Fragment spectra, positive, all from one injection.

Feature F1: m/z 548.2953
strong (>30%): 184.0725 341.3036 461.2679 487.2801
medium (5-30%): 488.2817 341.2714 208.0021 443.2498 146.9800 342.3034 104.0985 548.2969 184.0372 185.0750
Tentative composition C24H48NNaO9P+. RT 6.6 min.
Assigned peaks: 548.2969 precursor; 487.2801 C23H45NaO7P+ (loss of CH3NO2); 443.2498 C21H41NaO6P+ (loss of C3H7NO3); 341.3036 C21H41O3+

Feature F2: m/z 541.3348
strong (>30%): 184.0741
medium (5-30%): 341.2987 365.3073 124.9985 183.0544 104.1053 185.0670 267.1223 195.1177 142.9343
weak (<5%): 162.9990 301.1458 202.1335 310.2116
Tentative composition C25H51NO9P+. What was isolated is the M+1 isotope of that ion. RT 6.6 min.

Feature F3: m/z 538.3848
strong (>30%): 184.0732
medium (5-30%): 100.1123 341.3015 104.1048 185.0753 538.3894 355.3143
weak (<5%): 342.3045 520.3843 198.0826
Probably LPC 19:0, C27H56NO7P, as [M+H]+. RT 6.7 min.
Assigned peaks: 538.3894 precursor; 341.3015 C21H41O3+ (loss of C6H16NO4P); 184.0732 C5H15NO4P+; 100.1123 C6H14N+

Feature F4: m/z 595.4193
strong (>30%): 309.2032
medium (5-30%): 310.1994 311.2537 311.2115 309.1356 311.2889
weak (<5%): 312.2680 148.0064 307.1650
Tentative composition C32H60NaO8+. RT 6.8 min.
Assigned peaks: 311.2537 C17H36NaO3+

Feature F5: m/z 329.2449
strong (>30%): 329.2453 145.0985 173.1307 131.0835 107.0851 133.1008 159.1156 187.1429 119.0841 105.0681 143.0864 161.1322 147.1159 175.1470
Composition C22H33O2+; not identified further. RT 7.2 min.
Assigned peaks: 329.2453 precursor; 175.1470 C13H19+ (loss of C9H14O2); 173.1307 C13H17+ (loss of C9H16O2); 161.1322 C12H17+ (loss of C10H16O2); 159.1156 C12H15+ (loss of C10H18O2); 147.1159 C11H15+ (loss of C11H18O2); 143.0864 C11H11+ (loss of C11H22O2); 133.1008 C10H13+ (loss of C12H20O2); 119.0841 C9H11+; 107.0851 C8H11+

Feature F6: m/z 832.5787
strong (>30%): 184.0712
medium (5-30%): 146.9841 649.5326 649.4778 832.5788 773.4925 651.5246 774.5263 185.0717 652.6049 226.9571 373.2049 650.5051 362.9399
Composition C48H83NO8P+; not identified further. A better scan would help confirm this. RT 7.4 min.
Assigned peaks: 832.5788 precursor; 652.6049 C44H78NO2+ (loss of C4H5O6P); 146.9841 C4H4O4P+

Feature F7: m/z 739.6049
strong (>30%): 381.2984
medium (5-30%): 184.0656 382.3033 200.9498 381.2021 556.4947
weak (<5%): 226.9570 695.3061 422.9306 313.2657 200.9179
Composition C42H84NaO8+; not identified further. A better scan would help confirm this. RT 7.7 min.

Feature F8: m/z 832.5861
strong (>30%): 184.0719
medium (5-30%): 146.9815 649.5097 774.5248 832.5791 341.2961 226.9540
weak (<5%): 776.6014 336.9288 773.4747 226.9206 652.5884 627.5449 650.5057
Tentative composition C48H83NO8P+. Likely class: Glycerophospholipids. RT 7.9 min.
Assigned peaks: 832.5791 precursor; 184.0719 C5H15NO4P+

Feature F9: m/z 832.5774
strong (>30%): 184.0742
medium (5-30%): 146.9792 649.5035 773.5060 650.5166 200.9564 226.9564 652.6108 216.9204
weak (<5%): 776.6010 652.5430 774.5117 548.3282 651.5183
Ion C48H83NO8P+, likely [M+H]+ of C48H82NO8P; structure open. Likely class: Glycerophospholipids. RT 7.9 min.
Assigned peaks: 773.5060 C45H74O8P+ (loss of C3H9N)

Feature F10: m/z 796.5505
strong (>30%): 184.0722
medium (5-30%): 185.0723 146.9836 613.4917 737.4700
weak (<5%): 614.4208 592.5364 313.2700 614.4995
Ion C44H79NO9P+, likely [M+H]+ of C44H78NO9P; structure open. A better scan would help confirm this. RT 8.1 min.
Assigned peaks: 737.4700 C41H70O9P+ (loss of C3H9N); 184.0722 C5H15NO4P+; 146.9836 C4H4O4P+

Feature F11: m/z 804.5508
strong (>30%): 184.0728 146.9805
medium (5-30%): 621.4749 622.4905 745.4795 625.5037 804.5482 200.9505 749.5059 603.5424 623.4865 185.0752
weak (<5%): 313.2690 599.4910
Tentatively the lipid PC 38:7 (C46H78NO8P, [M+H]+). RT 8.2 min.
Assigned peaks: 804.5482 precursor; 749.5059 C43H74O8P+ (loss of C3H5N); 745.4795 C43H70O8P+ (loss of C3H9N); 622.4905 C37H69NO4P+ (loss of C9H10O4); 184.0728 C5H15NO4P+

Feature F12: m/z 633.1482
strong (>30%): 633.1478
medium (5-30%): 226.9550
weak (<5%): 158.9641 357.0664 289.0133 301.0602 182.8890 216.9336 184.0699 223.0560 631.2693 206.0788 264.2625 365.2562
Reads as siloxane background ion. A better scan would help confirm this. RT 8.2 min.

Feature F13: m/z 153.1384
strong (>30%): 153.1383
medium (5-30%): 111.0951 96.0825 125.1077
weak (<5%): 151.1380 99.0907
Composition C9H17N2+; not identified further. RT 8.3 min.

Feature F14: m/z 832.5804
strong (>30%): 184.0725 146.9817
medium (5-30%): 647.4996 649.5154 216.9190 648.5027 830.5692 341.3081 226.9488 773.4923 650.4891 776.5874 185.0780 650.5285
Ion C48H83NO8P+, likely [M+H]+ of C48H82NO8P; structure open. A better scan would help confirm this. RT 8.4 min.
Assigned peaks: 776.5874 C46H83NO6P+ (loss of C2O2); 184.0725 C5H15NO4P+

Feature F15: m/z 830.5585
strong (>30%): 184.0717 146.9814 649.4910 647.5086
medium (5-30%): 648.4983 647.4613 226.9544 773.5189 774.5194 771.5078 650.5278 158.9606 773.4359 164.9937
Composition C46H82NNaO8P+; not identified further. Likely class: Glycerophospholipids. A better scan would help confirm this. RT 8.4 min.
Assigned peaks: 146.9814 C2H5NaO4P+

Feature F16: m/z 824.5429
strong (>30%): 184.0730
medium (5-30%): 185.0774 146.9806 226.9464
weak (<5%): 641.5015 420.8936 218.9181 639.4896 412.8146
Tentative composition C45H79NO10P+. Likely class: Glycerophospholipids. RT 8.5 min.
Assigned peaks: 184.0730 C5H15NO4P+

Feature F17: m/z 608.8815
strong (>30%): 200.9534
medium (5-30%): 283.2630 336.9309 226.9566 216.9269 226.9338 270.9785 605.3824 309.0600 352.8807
Reads as inorganic or metal-containing ion. RT 8.6 min.

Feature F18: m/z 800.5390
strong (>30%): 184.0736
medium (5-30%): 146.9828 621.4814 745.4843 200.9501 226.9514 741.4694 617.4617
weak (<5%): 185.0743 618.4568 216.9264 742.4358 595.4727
Tentative composition C43H79NO10P+. RT 8.6 min.
Assigned peaks: 741.4694 C40H70O10P+ (loss of C3H9N); 146.9828 C4H4O4P+

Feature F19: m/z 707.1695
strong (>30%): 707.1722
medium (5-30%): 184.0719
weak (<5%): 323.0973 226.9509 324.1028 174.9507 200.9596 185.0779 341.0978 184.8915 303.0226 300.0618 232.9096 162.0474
Reads as siloxane background ion. A better scan would help confirm this. RT 8.6 min.

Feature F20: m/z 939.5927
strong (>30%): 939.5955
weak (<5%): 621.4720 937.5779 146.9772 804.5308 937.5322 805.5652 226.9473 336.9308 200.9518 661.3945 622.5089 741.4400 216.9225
Tentative composition C51H88O13P+. A better scan would help confirm this. RT 8.7 min.

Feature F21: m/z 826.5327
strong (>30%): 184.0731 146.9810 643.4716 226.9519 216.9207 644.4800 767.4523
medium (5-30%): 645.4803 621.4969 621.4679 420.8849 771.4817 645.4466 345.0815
Tentative composition C46H78NNaO8P+. RT 8.9 min.
Assigned peaks: 146.9810 C2H5NaO4P+

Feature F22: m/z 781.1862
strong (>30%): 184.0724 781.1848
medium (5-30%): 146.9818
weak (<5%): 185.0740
Reads as siloxane background ion. A better scan would help confirm this. RT 9.0 min.

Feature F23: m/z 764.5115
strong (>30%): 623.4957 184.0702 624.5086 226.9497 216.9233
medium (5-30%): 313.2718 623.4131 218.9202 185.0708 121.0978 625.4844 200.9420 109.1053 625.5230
Precursor loses C2H8NO4P to 623.4957. RT 9.0 min.

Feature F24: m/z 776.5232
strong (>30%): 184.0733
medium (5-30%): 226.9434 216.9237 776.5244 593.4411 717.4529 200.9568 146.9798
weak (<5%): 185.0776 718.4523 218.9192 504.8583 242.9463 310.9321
Probably PC 36:7, C44H74NO8P, as [M+H]+. RT 9.1 min.
Assigned peaks: 776.5244 precursor; 717.4529 C41H66O8P+ (loss of C3H9N); 184.0733 C5H15NO4P+

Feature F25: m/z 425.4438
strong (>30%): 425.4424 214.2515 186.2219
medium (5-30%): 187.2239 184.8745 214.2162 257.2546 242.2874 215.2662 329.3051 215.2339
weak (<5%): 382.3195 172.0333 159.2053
Tentatively 1-dodecyl-3-tetradecylurea, CCCCCCCCCCCCCCNC(=O)NCCCCCCCCCCCC or a related isomer (C27H56N2O, [M+H]+). Likely class: Organic carbonic acids and derivatives. A better scan would help confirm this. RT 9.1 min.
Assigned peaks: 425.4424 precursor; 214.2515 C14H32N+; 214.2162 C13H28NO+; 186.2219 C12H28N+
Possible structures for C27H56N2O [M+H]+ (probability): 1-dodecyl-3-tetradecylurea, CCCCCCCCCCCCCCNC(=O)NCCCCCCCCCCCC 0.70; none of these 0.30

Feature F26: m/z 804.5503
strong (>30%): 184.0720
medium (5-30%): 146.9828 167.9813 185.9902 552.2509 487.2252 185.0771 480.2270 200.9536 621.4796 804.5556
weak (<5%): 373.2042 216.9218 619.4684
Ion C46H79NO8P+, likely [M+H]+ of C46H78NO8P; structure open. Likely class: Glycerophospholipids. RT 9.1 min.
Assigned peaks: 804.5556 precursor; 184.0720 C5H15NO4P+; 146.9828 C4H4O4P+

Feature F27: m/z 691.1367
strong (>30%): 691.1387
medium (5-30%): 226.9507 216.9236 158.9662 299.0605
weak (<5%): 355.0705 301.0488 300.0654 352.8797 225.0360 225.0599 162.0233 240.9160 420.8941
Reads as inorganic or metal-containing ion. A better scan would help confirm this. RT 9.2 min.

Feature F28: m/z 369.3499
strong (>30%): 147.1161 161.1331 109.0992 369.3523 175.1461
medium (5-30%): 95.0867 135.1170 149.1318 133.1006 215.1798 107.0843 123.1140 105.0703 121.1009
Tentatively 5beta-cholestane-3alpha,7alpha-diol, CC(C)CCCC(C)C1CCC2C3C(O)CC4CC(O)CCC4(C)C3CCC12C or a related isomer (C27H48O2, [M+H-2H2O]+). Likely class: Steroids and steroid derivatives. RT 9.3 min.
Assigned peaks: 369.3523 precursor; 215.1798 C16H23+ (loss of C11H22); 175.1461 C13H19+ (loss of C14H26); 161.1331 C12H17+; 149.1318 C11H17+; 147.1161 C11H15+; 135.1170 C10H15+; 133.1006 C10H13+; 121.1009 C9H13+; 107.0843 C8H11+; 105.0703 C8H9+; 95.0867 C7H11+
Possible structures for C27H48O2 [M+H-2H2O]+ (probability): 5-beta-cholestan-3-beta,6-beta-diol, CC(C)CCCC(C)C1CCC2C3CC(O)C4CC(O)CCC4(C)C3CCC12C 0.13; CC(C)CCCC(C)C1CCC2C3CCC4CC(O)CC(O)C4(C)C3CCC12C 0.06; 5beta-cholestane-3alpha,7alpha-diol, CC(C)CCCC(C)C1CCC2C3C(O)CC4CC(O)CCC4(C)C3CCC12C 0.05; 5alpha-Hydroxycholesterol, CC(C)CCCC(C)C1CCC2C3CCC4(O)CC(O)CCC4(C)C3CCC12C 0.05; none of these 0.71

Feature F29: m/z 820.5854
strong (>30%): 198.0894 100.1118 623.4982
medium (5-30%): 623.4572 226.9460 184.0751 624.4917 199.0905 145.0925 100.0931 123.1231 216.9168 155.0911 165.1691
Tentative composition C47H83NO8P+. A better scan would help confirm this. RT 9.3 min.
Assigned peaks: 184.0751 C12H10NO+; 100.1118 C6H14N+

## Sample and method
Source given for the study: animalia
MS platform: maXis
Preparation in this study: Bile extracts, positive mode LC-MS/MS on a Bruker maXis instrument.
Method: positive mode LC-MS/MS, maXis
Material: bile
Dataset: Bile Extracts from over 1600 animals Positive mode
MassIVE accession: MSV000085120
